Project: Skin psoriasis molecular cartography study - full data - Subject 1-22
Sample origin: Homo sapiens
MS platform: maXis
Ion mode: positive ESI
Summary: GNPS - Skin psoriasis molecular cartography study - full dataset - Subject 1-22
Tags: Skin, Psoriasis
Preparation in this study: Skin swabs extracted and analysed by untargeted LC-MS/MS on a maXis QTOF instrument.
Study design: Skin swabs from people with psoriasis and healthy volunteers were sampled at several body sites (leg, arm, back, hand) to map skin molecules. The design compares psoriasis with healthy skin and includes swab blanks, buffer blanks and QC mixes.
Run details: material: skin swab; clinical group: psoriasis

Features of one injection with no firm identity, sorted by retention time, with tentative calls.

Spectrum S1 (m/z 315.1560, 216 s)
279.138,100.0 "C19H19O2+ loss of 2 H2O"|211.077,38.5 "C14H11O2+"|297.143,37.7|280.146,24.4 "C19H20O2+•"|225.094,23.0|237.089,19.6 "C16H13O2+ loss of C3H10O2"|241.083,14.7|298.154,9.5|192.084,9.4|107.051,8.3|182.092,8.1|159.083,7.8|255.238,7.7|105.036,7.1|145.060,6.9|213.085,6.4|191.087,6.3|229.087,6.3 "C14H13O3+ loss of C5H10O"|147.081,6.2 "C10H11O+"|238.097,6.2|139.074,5.8 "C8H11O2+"|195.079,5.6 "C14H11O+".
C19H23O4+; most likely C19H22O4 as [M+H]+. No structure assigned. This scan alone may not settle the call. (p = 0.76)

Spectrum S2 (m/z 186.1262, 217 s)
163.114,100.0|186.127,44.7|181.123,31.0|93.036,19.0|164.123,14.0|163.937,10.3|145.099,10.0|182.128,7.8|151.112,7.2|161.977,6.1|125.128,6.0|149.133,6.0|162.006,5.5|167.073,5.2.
Fragments with one fitting formula: 149.133 C11H17+.

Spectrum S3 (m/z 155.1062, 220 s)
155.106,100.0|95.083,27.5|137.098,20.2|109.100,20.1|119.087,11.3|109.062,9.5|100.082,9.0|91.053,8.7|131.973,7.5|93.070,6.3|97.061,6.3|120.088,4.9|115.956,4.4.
The ion is C9H15O2+. This scan alone may not settle the call.

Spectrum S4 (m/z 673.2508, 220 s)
181.049,100.0 "C9H9O4+"|313.092,23.2 "C14H17O8+"|343.098,14.0 "C22H15O4+"|182.052,12.6|331.154,11.9 "C19H23O5+"|169.051,7.4|151.037,6.3|313.152,5.7|199.067,5.2|343.152,4.4 "C20H23O5+"|524.209,4.2.
C34H41O14+; most likely C34H40O14 as [M+H]+. No structure assigned. Likely class: Tannins. This scan alone may not settle the call. (p = 0.82)

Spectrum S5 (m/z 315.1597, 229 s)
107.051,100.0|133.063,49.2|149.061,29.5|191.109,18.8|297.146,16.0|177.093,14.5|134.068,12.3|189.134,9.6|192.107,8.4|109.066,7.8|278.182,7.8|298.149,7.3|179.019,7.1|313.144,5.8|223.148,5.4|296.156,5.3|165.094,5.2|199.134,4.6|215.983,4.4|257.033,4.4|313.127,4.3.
The ion is C19H23O4+. This scan alone may not settle the call. Much of the strong signal is not assigned to this ion.

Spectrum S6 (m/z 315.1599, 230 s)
107.049,100.0 "C7H7O+"|133.064,21.4 "C9H9O+"|297.147,20.0 "C19H21O3+ loss of H2O"|134.074,18.9|103.052,10.5|298.148,8.7|150.061,7.0|215.096,6.8|161.059,6.7 "C10H9O2+"|177.090,6.2 "C11H13O2+"|195.071,5.9|297.192,5.9|299.162,5.5|287.142,5.0|277.180,4.9.
C19H23O4+; most likely C19H22O4 as [M+H]+. No structure assigned. (p = 0.84)

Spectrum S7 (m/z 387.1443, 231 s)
369.135,100.0 "C21H21O6+ loss of H2O"|387.142,69.9 "C21H23O7+ precursor"|337.108,66.9 "C20H17O5+ loss of CH6O2"|351.120,54.8 "C21H19O5+ loss of 2 H2O"|370.141,42.6 "C21H22O6+•"|319.098,36.8 "C20H15O4+ loss of CH8O3"|167.067,34.0|305.075,22.1|357.132,21.8 "C20H21O6+ loss of CH2O"|338.109,20.5|249.087,19.9|359.149,14.4 "C20H23O6+ loss of CO"|279.104,13.1|203.080,12.8|276.077,12.6 "C18H12O3+•"|293.075,11.8|309.077,10.9 "C18H13O5+ loss of C3H10O2"|220.085,10.8|272.050,10.8|215.067,10.7|277.088,10.5|322.084,10.2 "C19H14O5+•".
C21H23O7+; most likely C21H22O7 as [M+H]+. No structure assigned. (p = 0.81).
Possible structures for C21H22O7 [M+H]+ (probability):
  COc1cc(C2Oc3c(OC)cc(C=CC=O)cc3C2CO)cc(OC)c1O 0.35
  not listed 0.65

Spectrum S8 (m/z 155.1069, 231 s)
155.105,100.0 "C9H15O2+ precursor"|137.097,23.9 "C9H13O+ loss of H2O"|137.140,19.3|95.086,14.4 "C7H11+ loss of C2H4O2".
C9H15O2+; most likely C9H14O2 as [M+H]+. No structure assigned. (p = 0.88).
Possible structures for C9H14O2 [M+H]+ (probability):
  Levodione, CC1CC(=O)CC(C)(C)C1=O 0.14
  5-acetyl-2,2-dimethylcyclopentan-1-one, CC(=O)C1CCC(C)(C)C1=O 0.05
  4,6,6-trimethyl-3-methylideneoxan-2-one, C=C1C(=O)OC(C)(C)CC1C 0.05
  not listed 0.76

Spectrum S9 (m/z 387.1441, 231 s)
337.109,100.0 "C20H17O5+ loss of CH6O2"|369.131,99.5 "C21H21O6+ loss of H2O"|387.145,92.5 "C21H23O7+ precursor"|351.125,60.0 "C21H19O5+ loss of 2 H2O"|370.137,47.2|277.087,45.4 "C18H13O3+"|319.100,43.1|338.116,37.0 "C20H18O5+•"|357.136,33.8|291.101,32.8 "C19H15O3+ loss of C2H8O4"|305.080,24.0 "C19H13O4+ loss of C2H10O3"|309.106,22.6|167.070,22.1 "C9H11O3+"|320.110,17.4|359.148,17.4 "C20H23O6+ loss of CO"|215.068,16.9|191.067,16.4|250.057,16.0|358.133,15.7|287.072,15.6 "C19H11O3+"|339.115,15.6|307.095,15.2 "C19H15O4+ loss of C2H8O3".
C21H23O7+; most likely C21H22O7 as [M+H]+. No structure assigned. (p = 0.80)

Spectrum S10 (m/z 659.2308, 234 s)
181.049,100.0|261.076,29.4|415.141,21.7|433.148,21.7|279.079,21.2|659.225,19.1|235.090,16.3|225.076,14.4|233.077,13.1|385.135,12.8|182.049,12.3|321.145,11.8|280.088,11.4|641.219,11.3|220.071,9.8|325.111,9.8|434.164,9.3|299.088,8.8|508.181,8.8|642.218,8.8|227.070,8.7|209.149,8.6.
Mass differences fit H2O to 641.219. Tentative formulas, best first: C35H33F2N4O7+, score 0.18.

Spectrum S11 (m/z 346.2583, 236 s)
311.220,100.0 "C18H31O4+ loss of H2O + NH3"|346.260,26.8 "C18H36NO5+ precursor"|312.227,20.9|293.214,17.7|211.168,17.3 "C13H23O2+"|193.158,16.3|313.234,10.7|275.101,10.3|149.050,8.7|219.143,8.3|256.112,7.3|155.108,6.8|315.021,6.5|149.123,6.4|107.085,6.2 "C8H11+"|123.082,6.2|327.210,6.1|195.145,6.0|256.067,6.0|216.126,5.6|309.166,5.5|337.132,5.5.
Tentative composition C18H36NO5+. (p = 0.80)

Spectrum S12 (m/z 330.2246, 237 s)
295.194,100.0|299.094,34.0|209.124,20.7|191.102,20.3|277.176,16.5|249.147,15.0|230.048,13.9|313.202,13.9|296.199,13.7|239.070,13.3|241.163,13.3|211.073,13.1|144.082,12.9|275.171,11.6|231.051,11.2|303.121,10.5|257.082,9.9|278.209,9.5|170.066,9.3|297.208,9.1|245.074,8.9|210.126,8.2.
The ion is C17H32NO5+. This scan alone may not settle the call. Much of the strong signal is not assigned to this ion.

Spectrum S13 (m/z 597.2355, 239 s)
191.072,100.0|417.156,75.8 "C22H25O8+"|263.091,67.2 "C14H15O5+"|181.049,64.6 "C9H9O4+"|235.091,35.6|179.074,28.9|419.155,20.9 "C18H27O11+"|147.042,20.0|355.115,19.2 "C20H19O6+"|595.344,18.8|153.055,18.4 "C8H9O3+"|167.070,18.3 "C9H11O3+"|367.120,17.3 "C21H19O6+"|341.145,16.1 "C13H25O10+"|192.071,15.6|195.065,14.5 "C10H11O4+"|199.078,13.6|363.067,11.7|311.128,11.6 "C19H19O4+"|496.841,11.6|273.135,11.2 "C13H21O6+"|297.121,11.1.
The ion is C32H37O11+. This scan alone may not settle the call. (p = 0.91)

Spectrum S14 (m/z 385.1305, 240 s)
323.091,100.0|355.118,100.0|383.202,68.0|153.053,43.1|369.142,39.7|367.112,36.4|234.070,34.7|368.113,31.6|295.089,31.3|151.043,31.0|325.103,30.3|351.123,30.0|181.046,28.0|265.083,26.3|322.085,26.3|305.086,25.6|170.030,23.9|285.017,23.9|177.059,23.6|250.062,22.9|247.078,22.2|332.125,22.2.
Tentative composition C21H21O7+. This scan alone may not settle the call. Much of the strong signal is not assigned to this ion.

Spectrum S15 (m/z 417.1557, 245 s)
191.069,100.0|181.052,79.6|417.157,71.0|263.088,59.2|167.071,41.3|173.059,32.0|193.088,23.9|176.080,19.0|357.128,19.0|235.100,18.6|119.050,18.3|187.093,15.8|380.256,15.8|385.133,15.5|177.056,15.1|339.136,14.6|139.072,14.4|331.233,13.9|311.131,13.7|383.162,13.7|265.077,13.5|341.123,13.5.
Tentative composition C22H25O8+. Possibly formed in the source. Much of the strong signal is not assigned to this ion.
